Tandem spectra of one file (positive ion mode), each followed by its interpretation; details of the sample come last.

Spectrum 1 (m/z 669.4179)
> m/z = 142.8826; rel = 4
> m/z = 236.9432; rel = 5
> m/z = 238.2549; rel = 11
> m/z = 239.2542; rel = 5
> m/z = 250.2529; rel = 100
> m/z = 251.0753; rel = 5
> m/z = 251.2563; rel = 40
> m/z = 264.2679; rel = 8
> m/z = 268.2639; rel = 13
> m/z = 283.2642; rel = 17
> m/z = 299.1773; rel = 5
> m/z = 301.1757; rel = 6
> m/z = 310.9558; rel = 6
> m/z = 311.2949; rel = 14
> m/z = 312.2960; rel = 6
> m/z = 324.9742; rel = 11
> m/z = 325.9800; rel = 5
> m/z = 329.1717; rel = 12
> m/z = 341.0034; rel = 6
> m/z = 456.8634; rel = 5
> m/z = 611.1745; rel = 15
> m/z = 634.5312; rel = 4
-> Tentatively the lipid Hex2Cer 19:1;O2 (C31H57NO13, [M+NH4]+). Observed at 2860 s.

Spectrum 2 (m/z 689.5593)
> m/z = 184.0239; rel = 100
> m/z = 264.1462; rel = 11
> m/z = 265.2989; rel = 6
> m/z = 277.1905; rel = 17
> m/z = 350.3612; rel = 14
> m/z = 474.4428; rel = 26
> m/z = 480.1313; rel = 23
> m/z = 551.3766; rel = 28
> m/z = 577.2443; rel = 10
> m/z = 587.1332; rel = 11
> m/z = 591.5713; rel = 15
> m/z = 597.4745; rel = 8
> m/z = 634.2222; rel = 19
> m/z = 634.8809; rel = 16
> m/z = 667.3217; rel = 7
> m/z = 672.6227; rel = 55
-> Tentative composition C38H78N2O6P+. Observed at 2707 s.

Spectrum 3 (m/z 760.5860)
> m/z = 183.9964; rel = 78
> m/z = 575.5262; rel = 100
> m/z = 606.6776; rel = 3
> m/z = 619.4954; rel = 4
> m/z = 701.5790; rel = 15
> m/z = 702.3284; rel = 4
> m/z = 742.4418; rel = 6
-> Tentative composition C42H83NO8P+. Observed at 2673 s.

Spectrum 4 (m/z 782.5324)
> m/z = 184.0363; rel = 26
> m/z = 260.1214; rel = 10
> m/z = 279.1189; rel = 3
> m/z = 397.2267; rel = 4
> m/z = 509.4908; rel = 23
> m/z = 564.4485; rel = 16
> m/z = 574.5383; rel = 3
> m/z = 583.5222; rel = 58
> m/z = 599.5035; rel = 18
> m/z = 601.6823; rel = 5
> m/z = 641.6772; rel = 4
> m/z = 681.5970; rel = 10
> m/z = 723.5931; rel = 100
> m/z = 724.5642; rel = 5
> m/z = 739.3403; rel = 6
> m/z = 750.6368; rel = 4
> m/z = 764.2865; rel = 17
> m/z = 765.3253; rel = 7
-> Tentative composition C43H77NO9P+. This scan alone may not settle the call. Observed at 2744 s.

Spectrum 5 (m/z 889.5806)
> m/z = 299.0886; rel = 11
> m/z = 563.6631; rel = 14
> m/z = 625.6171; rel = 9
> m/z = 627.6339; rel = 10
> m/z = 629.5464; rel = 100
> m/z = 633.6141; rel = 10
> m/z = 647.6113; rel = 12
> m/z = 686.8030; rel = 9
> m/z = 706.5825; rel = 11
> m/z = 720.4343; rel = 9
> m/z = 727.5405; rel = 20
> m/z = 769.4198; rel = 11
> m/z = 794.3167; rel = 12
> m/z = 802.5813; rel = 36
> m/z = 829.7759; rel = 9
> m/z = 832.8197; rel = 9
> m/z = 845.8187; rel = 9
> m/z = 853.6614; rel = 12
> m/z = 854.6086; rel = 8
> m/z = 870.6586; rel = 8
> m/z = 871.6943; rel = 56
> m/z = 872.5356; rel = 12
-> Fragments: 727.5405 C45H76O5P+, 299.0886 C10H20O8P+. Tentative composition C47H86O13P+. Observed at 2889 s.

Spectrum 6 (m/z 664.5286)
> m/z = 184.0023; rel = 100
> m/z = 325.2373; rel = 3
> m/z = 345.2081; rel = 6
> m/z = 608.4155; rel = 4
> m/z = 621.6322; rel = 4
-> Tentative composition C36H75NO7P+. Observed at 2945 s.

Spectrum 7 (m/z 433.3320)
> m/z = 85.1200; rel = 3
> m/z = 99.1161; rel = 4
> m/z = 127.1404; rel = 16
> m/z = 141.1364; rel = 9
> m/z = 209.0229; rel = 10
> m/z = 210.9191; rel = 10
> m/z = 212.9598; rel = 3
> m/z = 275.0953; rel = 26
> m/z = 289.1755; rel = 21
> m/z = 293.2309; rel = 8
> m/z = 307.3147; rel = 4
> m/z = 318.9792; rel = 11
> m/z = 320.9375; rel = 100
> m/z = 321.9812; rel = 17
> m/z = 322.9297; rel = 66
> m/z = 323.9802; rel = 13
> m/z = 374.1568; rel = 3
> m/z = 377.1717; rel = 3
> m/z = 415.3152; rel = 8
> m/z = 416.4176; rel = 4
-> Tentative composition C27H45O4+. Much of the strong signal is not assigned to this ion. Observed at 2766 s.

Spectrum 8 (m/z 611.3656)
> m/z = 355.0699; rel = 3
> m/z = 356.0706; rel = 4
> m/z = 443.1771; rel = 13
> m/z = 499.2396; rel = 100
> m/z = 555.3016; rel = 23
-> Tentative composition C40H52O3P+. Class: Benzene and substituted derivatives. Observed at 2850 s.
Chance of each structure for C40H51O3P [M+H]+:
  CC(C)(C)c1ccc(OP(Oc2ccc(-c3ccccc3)cc2)Oc2ccc(C(C)(C)C)cc2C(C)(C)C)c(C(C)(C)C)c1 (in silico) 0.10
  something else 0.90

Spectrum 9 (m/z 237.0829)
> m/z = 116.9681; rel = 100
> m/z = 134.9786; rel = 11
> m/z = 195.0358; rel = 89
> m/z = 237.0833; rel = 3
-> Probably not a sample metabolite as such: calcium adduct ion, CaC8H21O3S+. Observed at 2938 s.

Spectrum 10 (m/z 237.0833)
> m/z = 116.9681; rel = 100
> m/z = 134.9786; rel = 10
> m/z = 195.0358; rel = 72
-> Probably not a sample metabolite as such: calcium adduct ion, CaC8H21O3S+. Observed at 2726 s.

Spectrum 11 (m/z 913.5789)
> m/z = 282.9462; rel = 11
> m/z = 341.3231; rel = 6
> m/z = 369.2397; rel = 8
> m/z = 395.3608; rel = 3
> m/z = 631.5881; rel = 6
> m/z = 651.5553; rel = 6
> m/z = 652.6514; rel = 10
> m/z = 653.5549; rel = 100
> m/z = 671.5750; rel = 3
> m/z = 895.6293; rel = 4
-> Main product ions: 651.5553 C40H75O6+, 631.5881 C38H79O6+, 369.2397 C17H38O6P+. Tentative composition C49H86O13P+. Observed at 2925 s.

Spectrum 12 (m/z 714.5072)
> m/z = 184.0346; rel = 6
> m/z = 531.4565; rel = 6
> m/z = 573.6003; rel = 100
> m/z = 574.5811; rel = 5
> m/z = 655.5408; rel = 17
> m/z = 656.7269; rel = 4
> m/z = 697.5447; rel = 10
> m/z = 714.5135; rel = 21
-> Tentative composition C39H73NO8P+. Much of the strong signal is not assigned to this ion. Observed at 2885 s.

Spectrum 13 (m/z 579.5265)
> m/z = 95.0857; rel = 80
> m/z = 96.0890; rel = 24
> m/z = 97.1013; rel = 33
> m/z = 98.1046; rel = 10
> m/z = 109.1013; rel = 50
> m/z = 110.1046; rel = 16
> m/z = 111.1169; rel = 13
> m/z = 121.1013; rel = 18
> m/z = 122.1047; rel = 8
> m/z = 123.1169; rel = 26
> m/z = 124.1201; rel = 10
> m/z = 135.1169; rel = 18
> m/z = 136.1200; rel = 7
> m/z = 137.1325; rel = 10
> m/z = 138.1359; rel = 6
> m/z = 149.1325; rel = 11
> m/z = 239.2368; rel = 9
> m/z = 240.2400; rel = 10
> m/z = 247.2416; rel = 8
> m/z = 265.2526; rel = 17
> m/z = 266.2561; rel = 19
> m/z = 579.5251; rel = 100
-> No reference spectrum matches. Formula: undetermined. Low-mass fragments fit 149.1325 C11H17+, 135.1169 C10H15+, 123.1169 C9H15+, 121.1013 C9H13+, 111.1169 C8H15+, 109.1013 C8H13+, 97.1013 C7H13+, 95.0857 C7H11+. Observed at 2779 s.

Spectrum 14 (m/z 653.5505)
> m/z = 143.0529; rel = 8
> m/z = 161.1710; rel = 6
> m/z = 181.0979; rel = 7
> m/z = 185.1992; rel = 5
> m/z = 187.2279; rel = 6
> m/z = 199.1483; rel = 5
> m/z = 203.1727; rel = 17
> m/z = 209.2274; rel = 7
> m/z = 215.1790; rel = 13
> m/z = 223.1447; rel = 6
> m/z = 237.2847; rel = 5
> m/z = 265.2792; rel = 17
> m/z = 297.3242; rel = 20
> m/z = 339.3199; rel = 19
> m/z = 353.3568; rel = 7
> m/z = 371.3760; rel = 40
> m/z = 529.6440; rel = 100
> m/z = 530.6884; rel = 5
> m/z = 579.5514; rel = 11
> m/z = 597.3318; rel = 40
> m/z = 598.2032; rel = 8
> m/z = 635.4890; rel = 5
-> The ion is C43H73O4+. This scan alone may not settle the call. Much of the strong signal is not assigned to this ion. Observed at 2725 s.

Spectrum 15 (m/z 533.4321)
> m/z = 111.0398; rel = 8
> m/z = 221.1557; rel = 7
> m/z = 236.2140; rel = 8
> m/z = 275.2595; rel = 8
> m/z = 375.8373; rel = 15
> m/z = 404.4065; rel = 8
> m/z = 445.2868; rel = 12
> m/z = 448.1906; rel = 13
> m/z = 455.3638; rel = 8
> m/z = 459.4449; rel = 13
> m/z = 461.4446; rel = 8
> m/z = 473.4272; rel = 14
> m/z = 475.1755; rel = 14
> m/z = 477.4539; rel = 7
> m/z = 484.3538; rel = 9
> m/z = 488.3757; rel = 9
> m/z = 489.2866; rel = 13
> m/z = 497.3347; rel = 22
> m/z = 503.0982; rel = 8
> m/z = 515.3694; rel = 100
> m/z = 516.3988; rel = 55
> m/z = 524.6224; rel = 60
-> Tentative composition C32H57N2O4+. Observed at 2827 s.

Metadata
Source: Homo sapiens
MS platform: LTQ Orbitrap Velos
Sample metadata: time: 0 h; treatment: mock infection; strain: Calu-3; method: lipidomics LC-MS/MS, positive mode, C18 column, LTQ Orbitrap Velos; material: cultured lung cells, lipid extract; extract: MPLEx chloroform/methanol, organic phase (lipids)
Title: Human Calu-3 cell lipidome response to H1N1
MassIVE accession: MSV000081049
